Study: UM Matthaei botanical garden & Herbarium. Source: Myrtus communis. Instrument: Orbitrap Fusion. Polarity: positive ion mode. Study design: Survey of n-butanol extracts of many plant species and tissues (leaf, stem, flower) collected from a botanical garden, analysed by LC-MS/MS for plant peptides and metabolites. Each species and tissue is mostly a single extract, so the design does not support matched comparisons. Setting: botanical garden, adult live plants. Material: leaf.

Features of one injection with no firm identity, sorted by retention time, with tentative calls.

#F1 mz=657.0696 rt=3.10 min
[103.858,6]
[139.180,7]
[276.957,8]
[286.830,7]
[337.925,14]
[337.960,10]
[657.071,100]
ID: Ion formula C27H22NaO18+; adduct and structure open. This ion alone may not settle the call.

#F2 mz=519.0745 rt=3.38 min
[153.018,2] <C7H5O4+>
[161.021,1] <C7H6NaO3+>
[175.000,2] <C7H4NaO4+>
[179.031,2] <C7H8NaO4+>
[331.042,2] <C14H12NaO8+>
[349.053,11] <C14H14NaO9+>
[367.064,24] <C14H16NaO10+>
[473.070,3] <C20H18NaO12+>
[501.065,15] <C21H18NaO13+>
[519.075,100] <C21H20NaO14+ precursor>
ID: Tentatively O=C(OC1CC(O)(C(=O)O)CC(OC(=O)c2cc(O)c(O)c(O)c2)C1O)c1cc(O)c(O)c(O)c1 or a related isomer (C21H20O14, [M+Na]+).
Structure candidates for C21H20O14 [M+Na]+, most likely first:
0.22 O=C(OC1CC(O)(C(=O)O)CC(OC(=O)c2cc(O)c(O)c(O)c2)C1O)c1cc(O)c(O)c(O)c1
0.20 3,4-di-O-galloylquinic acid, O=C(OC1CC(O)(C(=O)O)CC(O)C1OC(=O)c1cc(O)c(O)c(O)c1)c1cc(O)c(O)c(O)c1
0.09 O=C(O)CC1OC(O)C(OC(=O)c2cc(O)c(O)c(O)c2)CC1OC(=O)c1cc(O)c(O)c(O)c1
0.04 O=C(OC1C(O)CC(OC(=O)c2cc(O)c(O)c(O)c2)(C(=O)O)CC1O)c1cc(O)c(O)c(O)c1
0.45 something else

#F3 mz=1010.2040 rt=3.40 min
[153.018,94] <C7H5O4+>
[309.060,49] <C14H13O8+>
[327.071,14] <C14H15O9+>
[479.082,100] <C21H19O13+>
ID: Ion formula probably C42H44NO28+. This ion alone may not settle the call.

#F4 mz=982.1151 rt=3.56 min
[277.035,36] <C13H9O7+>
[303.013,100]
[345.024,13] <C16H9O9+>
[409.018,18]
[434.998,11]
[437.015,11]
[465.008,25]
[487.030,13]
[601.083,11] <C27H21O16+>
[645.072,62] <C28H21O18+>
ID: Ion C42H32NO27+, likely [M+NH4]+ of C42H28O27; structure open. Class: Tannins.

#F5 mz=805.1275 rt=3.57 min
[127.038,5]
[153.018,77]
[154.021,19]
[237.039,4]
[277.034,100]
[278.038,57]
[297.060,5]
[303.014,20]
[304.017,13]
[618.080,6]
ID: Tentatively O=C(OC1OC2COC(=O)c3cc(O)c(O)c(O)c3-c3c(cc(O)c(O)c3O)C(=O)OC(C2O)C1OC(=O)c1cc(O)c(O)c(O)c1)c1cc(O)c(O)c(O)c1 or a related isomer (C34H26O22, [M+NH4]+). Class: Tannins. The selected precursor is its M+1 isotope peak.

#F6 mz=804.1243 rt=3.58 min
[153.018,60] <C7H5O4+>
[237.039,4] <C11H9O6+>
[277.034,100] <C13H9O7+>
[297.061,5] <C13H13O8+>
[303.013,20]
[617.076,4] <C27H21O17+>
ID: Tentatively O=C(OC1OC2COC(=O)c3cc(O)c(O)c(O)c3-c3c(cc(O)c(O)c3O)C(=O)OC(C2O)C1OC(=O)c1cc(O)c(O)c(O)c1)c1cc(O)c(O)c(O)c1 or a related isomer (C34H26O22, [M+NH4]+). Class: Tannins.

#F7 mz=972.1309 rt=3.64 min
[153.018,52] <C7H5O4+>
[277.034,100] <C13H9O7+>
[303.013,20]
[315.071,5] <C13H15O9+>
ID: Tentatively O=C(O)c1cc(O)c(Oc2c(C(=O)OC3C(O)OC4COC(=O)c5cc(O)c(O)c(O)c5-c5c(cc(O)c(O)c5O)C(=O)OC4C3OC(=O)c3cc(O)c(O)c(O)c3)cc(O)c(O)c2O)c(O)c1 or a related isomer (C41H30O27, [M+NH4]+). Class: Tannins.

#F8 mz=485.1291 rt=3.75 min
[111.044,7] <C6H7O2+>
[119.004,5]
[127.039,9] <C6H7O3+>
[153.018,50] <C7H5O4+>
[153.055,17] <C8H9O3+>
[171.029,12] <C7H7O5+>
[171.065,100] <C8H11O4+>
[297.061,7] <C13H13O8+>
[337.893,7]
[337.928,8]
ID: Ion C21H25O13+, likely [M+H]+ of C21H24O13; structure open.
Structure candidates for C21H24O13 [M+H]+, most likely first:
0.15 COc1cc(O)cc(OC)c1OC1OC(COC(=O)c2cc(O)c(O)c(O)c2)C(O)C(O)C1O
0.07 COc1cc(OC2OC(COC(=O)c3cc(O)c(O)c(O)c3)C(O)C(O)C2O)cc(OC)c1O
0.07 COc1cc(OC2OC(COC(=O)c3cc(O)c(O)c(O)c3)C(O)C(O)C2O)cc(O)c1OC
0.71 something else
